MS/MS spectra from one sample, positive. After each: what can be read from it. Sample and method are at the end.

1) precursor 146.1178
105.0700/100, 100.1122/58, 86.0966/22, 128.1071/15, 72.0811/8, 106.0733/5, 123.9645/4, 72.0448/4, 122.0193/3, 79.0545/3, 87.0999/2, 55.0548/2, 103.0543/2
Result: Ion formula C7H16NO2+; adduct and structure open. Much of the strong signal is not assigned to this ion. tR 0.8 min.

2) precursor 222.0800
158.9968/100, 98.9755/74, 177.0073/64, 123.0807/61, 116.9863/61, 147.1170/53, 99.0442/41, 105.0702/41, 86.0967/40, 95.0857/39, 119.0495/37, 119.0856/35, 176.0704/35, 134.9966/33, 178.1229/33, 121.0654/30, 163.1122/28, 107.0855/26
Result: Tentative composition C8H16NO4S+. The call may need more than this one scan. tR 2.0 min.

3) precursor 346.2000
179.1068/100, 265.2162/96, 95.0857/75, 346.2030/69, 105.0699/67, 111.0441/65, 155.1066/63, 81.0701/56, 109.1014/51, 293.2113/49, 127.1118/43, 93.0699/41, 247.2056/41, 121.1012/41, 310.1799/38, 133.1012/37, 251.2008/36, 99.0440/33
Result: Mass differences fit 2 H2O to 310.1799. By mass alone: 109.1014 C8H13+, 105.0699 C8H9+, 95.0857 C7H11+, 93.0699 C7H9+, 81.0701 C6H9+. tR 4.7 min.

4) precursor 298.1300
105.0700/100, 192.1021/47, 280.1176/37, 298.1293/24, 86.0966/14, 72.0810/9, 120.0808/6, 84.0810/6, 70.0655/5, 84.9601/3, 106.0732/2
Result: Tentative formulas, best first: C14H20NO6+ 0.67. If right, neutral C14H19NO6, [M+H]+. Assuming C14H20NO6+: fragments: 280.1176 C14H18NO5+, 192.1021 C11H14NO2+, 120.0808 C8H10N+, 105.0700 C8H9+, 86.0966 C5H12N+, 84.0810 C5H10N+, 72.0810 C4H10N+, 70.0655 C4H8N+. tR 1.3 min.

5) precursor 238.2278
105.0700/100 (C8H9+), 167.1545/93 (C10H19N2+ (C4H9N lost)), 238.2280/61 (C14H28N3+ precursor), 72.0812/40 (C4H10N+), 220.1336/34, 122.0965/20 (C8H12N+), 153.1388/14 (C9H17N2+ (C5H11N lost)), 194.1177/12, 86.0966/11 (C5H12N+), 134.0964/11, 164.1072/9, 89.0599/7, 120.0809/7 (C8H10N+), 106.0733/6, 166.0861/6, 148.1118/6, 84.0810/5 (C5H10N+), 178.1229/5
Result: Tentative composition C14H28N3+. tR 1.2 min.

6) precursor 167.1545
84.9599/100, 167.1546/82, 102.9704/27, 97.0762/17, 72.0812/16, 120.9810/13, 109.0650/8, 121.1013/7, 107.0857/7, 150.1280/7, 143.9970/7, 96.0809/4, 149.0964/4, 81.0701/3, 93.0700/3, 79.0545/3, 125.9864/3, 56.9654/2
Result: Ion formula C10H19N2+; adduct and structure open. This scan alone may not settle the call. Much of the strong signal is not assigned to this ion. tR 2.2 min.

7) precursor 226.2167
226.2168/100 (C14H28NO+ precursor), 142.1228/20 (C8H16NO+ (C6H12 lost)), 182.1905/17 (C12H24N+ (C2H4O lost)), 81.0701/15 (C6H9+), 170.1541/12 (C10H20NO+ (C4H8 lost)), 86.0966/11 (C5H12N+), 71.0859/11 (C5H11+), 162.0075/10, 95.0856/10 (C7H11+), 126.1279/9 (C8H16N+), 69.0703/9 (C5H9+), 88.1122/9 (C5H14N+), 109.1013/9 (C8H13+), 71.0495/8 (C4H7O+), 128.1434/7 (C8H18N+ (C6H10O lost)), 139.1119/7 (C9H15O+ (C5H13N lost)), 141.1274/7 (C9H17O+ (C5H11N lost)), 85.0649/7 (C5H9O+)
Result: Ion C14H28NO+, likely [M+H]+ of C14H27NO; structure open. tR 3.3 min.

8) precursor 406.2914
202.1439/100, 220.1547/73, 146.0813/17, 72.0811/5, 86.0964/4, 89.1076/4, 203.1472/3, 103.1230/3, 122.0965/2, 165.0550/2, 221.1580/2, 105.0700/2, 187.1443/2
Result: By mass alone: 146.0813 C6H12NO3+. Tentative formulas, best first: C19H40N3O6+ 0.18. tR 0.6 min.

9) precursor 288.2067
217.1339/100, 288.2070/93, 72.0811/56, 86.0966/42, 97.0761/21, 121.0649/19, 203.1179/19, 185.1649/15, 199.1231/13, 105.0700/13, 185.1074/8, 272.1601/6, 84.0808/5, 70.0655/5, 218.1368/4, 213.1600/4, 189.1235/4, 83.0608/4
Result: By mass alone: 105.0700 C8H9+, 97.0761 C5H9N2+, 86.0966 C5H12N+, 84.0808 C5H10N+, 72.0811 C4H10N+. Commonly read as 86.0966 (leucine or isoleucine immonium), though other structures fit. Tentative formulas, best first: C17H26N3O+ 0.26. tR 0.6 min.

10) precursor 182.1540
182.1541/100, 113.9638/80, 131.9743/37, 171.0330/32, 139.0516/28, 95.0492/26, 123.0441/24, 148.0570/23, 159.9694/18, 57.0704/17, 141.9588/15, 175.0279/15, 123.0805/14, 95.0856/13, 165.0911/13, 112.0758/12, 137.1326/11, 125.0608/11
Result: Tentative composition C11H20NO+. Much of the strong signal is not assigned to this ion. tR 3.2 min.

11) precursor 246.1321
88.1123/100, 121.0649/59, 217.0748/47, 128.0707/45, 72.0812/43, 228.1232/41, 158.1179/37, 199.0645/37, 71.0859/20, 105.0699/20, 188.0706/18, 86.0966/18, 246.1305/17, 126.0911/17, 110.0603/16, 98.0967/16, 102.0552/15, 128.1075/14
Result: By mass alone: 128.1075 C7H14NO+, 105.0699 C8H9+, 102.0552 C4H8NO2+, 98.0967 C6H12N+, 88.1123 C5H14N+, 86.0966 C5H12N+, 72.0812 C4H10N+, 71.0859 C5H11+. Commonly read as 86.0966 (leucine or isoleucine immonium), though other structures fit. tR 1.1 min.

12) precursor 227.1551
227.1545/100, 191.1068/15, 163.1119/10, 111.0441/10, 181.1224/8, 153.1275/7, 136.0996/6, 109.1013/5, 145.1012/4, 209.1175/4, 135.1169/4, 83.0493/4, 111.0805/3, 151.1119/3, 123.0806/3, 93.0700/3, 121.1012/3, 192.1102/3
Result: By mass alone: 145.1012 C11H13+, 135.1169 C10H15+, 109.1013 C8H13+, 93.0700 C7H9+. tR 3.1 min.

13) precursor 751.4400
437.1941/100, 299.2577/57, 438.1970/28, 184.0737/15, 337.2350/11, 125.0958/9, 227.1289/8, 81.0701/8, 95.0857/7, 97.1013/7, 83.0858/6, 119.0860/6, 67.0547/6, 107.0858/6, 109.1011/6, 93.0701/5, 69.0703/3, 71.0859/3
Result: By mass alone: 119.0860 C9H11+, 109.1011 C8H13+, 107.0858 C8H11+, 97.1013 C7H13+, 95.0857 C7H11+, 93.0701 C7H9+, 83.0858 C6H11+, 81.0701 C6H9+, 67.0547 C5H7+. tR 4.9 min.

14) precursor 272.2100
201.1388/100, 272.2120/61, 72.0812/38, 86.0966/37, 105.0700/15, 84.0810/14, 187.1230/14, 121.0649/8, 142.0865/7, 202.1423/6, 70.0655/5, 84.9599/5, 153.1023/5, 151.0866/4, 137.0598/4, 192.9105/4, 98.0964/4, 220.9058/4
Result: By mass alone: 105.0700 C8H9+, 86.0966 C5H12N+, 84.0810 C5H10N+, 72.0812 C4H10N+, 70.0655 C4H8N+. Commonly read as 86.0966 (leucine or isoleucine immonium), though other structures fit. tR 1.4 min.

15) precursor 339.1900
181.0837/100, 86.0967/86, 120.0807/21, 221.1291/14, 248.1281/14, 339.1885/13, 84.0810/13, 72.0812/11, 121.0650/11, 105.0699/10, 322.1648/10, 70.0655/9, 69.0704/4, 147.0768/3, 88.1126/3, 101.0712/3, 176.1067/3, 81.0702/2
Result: Mass differences fit C3H9NO2 to 248.1281. By mass alone: 120.0807 C8H10N+, 105.0699 C8H9+, 86.0967 C5H12N+, 84.0810 C5H10N+, 72.0812 C4H10N+, 70.0655 C4H8N+. Commonly read as 120.0807 (phenylalanine immonium), 86.0967 (leucine or isoleucine immonium), though other structures fit. Tentative formulas, best first: C15H28N2NaO5+ 0.10. tR 1.0 min.

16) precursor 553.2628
317.0840/100 (C11H18NaO9+), 553.2599/67 (C26H42NaO11+ precursor), 125.0962/12, 107.0855/7 (C8H11+), 95.0853/7 (C7H11+), 123.0802/6 (C8H11O+), 149.0962/6 (C10H13O+), 143.1065/5 (C8H15O2+), 71.0493/5 (C4H7O+), 97.1010/5 (C7H13+), 81.0698/5 (C6H9+), 161.0956/5 (C11H13O+), 99.0441/5 (C5H7O2+), 133.1014/5, 99.0804/5 (C6H11O+), 189.1125/4 (C9H17O4+), 109.0652/4, 147.1165/3
Result: Ion C26H42NaO11+, likely [M+Na]+ of C26H42O11; structure open. tR 4.4 min.

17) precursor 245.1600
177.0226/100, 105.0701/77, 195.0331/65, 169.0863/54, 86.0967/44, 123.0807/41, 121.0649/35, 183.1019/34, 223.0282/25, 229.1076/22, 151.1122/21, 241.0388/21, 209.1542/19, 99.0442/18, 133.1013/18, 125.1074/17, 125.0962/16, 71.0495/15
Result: By mass alone: 86.0967 C5H12N+. Commonly read as 86.0967 (leucine or isoleucine immonium), though other structures fit. tR 2.2 min.

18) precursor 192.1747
192.1748/100 (C13H22N+ precursor), 174.0915/13, 122.0965/12 (C8H12N+ (C5H10 lost)), 133.1012/7, 135.1168/7 (C10H15+ (C3H7N lost)), 105.0700/4 (C8H9+ (C5H13N lost)), 107.0857/3 (C8H11+ (C5H11N lost)), 133.0649/3, 175.1481/3 (C13H19+ (NH3 lost)), 128.0193/3, 93.0700/3 (C7H9+ (C6H13N lost)), 119.0857/3 (C9H11+ (C4H11N lost)), 107.9599/2, 146.0963/2, 147.1172/2 (C11H15+ (C2H7N lost)), 123.1047/2, 108.0808/2 (C7H10N+ (C6H12 lost)), 161.0603/2
Result: Ion formula C13H22N+; adduct and structure open. tR 3.6 min.

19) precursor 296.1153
182.0120/100 (C4H8NO5S+), 136.0064/29 (C3H6NO3S+), 136.0759/17 (C8H10NO+), 108.9956/12 (C2H5O3S+), 152.0378/10 (C4H10NO3S+), 86.0966/5 (C5H12N+), 296.1155/3 (C11H22NO6S+ precursor), 137.0794/3, 72.0811/3, 250.1111/2, 121.0651/2
Result: Ion C11H22NO6S+, likely [M+H]+ of C11H21NO6S; structure open. tR 1.5 min.
Candidates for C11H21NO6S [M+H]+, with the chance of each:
  CCCCCC(=O)CC(NCCS(=O)(=O)O)C(=O)O (in silico), p=0.19
  none of these, p=0.81

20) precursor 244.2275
200.2010/100 (C12H26NO+ (C2H4O lost)), 244.2273/25 (C14H30NO2+ precursor), 209.1538/22, 144.1385/20 (C8H18NO+), 226.2171/16 (C14H28NO+ (H2O lost)), 105.0700/14 (C8H9+), 71.0495/13 (C4H7O+), 133.1011/12, 119.0856/12 (C9H11+), 207.1380/10, 95.0858/10 (C7H11+), 88.1123/10 (C5H14N+), 173.1327/10, 107.0856/9 (C8H11+), 225.1483/9, 111.0808/9 (C7H11O+), 192.0439/8, 151.1120/8
Result: Tentative composition C14H30NO2+. tR 3.1 min.

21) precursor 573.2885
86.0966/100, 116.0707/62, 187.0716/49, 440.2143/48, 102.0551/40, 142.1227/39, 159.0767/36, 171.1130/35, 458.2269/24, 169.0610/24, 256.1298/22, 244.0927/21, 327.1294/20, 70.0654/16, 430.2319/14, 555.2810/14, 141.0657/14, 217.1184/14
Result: Mass differences fit H2O to 555.2810. By mass alone: 141.0657 C6H9N2O2+, 116.0707 C5H10NO2+, 102.0551 C4H8NO2+, 86.0966 C5H12N+, 70.0654 C4H8N+. Commonly read as 86.0966 (leucine or isoleucine immonium), 70.0654 (proline immonium), though other structures fit. tR 1.6 min.

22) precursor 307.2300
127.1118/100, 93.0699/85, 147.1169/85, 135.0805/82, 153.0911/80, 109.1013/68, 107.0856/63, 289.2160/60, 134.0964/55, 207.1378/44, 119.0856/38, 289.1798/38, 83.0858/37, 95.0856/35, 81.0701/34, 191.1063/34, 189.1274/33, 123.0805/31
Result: Tentative formulas, best first: C16H35O3S+ 0.70. If right, neutral C16H34O3S, [M+H]+. Assuming C16H35O3S+: peaks explained: 147.1169 C11H15+, 127.1118 C8H15O+, 123.0805 C8H11O+, 119.0856 C9H11+, 109.1013 C8H13+, 107.0856 C8H11+, 95.0856 C7H11+, 93.0699 C7H9+, 83.0858 C6H11+, 81.0701 C6H9+. tR 4.6 min.

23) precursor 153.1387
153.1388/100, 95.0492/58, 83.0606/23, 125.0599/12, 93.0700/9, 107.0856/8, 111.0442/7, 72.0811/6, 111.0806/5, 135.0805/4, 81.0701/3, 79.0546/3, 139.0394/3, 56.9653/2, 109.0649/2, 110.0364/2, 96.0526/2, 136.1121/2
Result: Tentative composition C9H17N2+. tR 1.7 min.

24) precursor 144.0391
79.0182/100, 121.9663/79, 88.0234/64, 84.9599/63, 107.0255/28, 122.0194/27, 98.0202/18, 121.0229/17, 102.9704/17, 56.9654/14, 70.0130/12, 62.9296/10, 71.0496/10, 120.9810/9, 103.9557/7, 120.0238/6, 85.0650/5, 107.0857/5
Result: Unassigned. tR 2.2 min.

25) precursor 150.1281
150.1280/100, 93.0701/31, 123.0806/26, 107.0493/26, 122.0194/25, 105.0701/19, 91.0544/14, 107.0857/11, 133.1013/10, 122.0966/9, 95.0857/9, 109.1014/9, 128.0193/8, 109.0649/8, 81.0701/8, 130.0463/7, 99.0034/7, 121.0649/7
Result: Ion formula C10H16N+; adduct and structure open. tR 2.2 min.

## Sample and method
Source: Homo sapiens
Mass spectrometer: Q Exactive
Extract: ethanol-water (9:1)
Clinical group: healthy
Material: vagina
Method: C18 positive ESI, Q Exactive
Dataset: Amerindians UrbanizationGradient
Keywords: feces, urine, skin, urban
